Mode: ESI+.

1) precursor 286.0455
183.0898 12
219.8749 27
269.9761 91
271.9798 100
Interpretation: Reads as inorganic or metal-containing ion. This scan alone may not settle the call. Confidence 0.78. Eluted at 7 s.

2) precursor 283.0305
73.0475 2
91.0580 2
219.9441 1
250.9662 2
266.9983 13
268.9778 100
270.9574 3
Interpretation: Reads as inorganic or metal-containing ion. Confidence 0.80. Eluted at 8 s.

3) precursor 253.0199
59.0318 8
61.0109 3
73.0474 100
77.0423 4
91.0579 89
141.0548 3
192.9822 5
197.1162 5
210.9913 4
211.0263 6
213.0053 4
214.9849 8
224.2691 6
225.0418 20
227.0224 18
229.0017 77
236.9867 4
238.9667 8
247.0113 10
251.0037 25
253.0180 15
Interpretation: Reads as iron adduct ion (FeC7H17O4S+). Confidence 0.92. Eluted at 9 s.

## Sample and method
MS platform: Q Exactive HF
Preparation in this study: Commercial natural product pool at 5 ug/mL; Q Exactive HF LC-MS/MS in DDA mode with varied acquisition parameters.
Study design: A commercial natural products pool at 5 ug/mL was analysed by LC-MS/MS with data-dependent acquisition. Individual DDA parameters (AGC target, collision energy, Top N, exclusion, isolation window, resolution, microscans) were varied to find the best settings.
Method: DDA, monoisotopic selection on
Dose: 5 ug/mL
Material: commercial natural products pool
Dataset: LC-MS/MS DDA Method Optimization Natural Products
Keywords: Natural compounds, Parameters, DDA
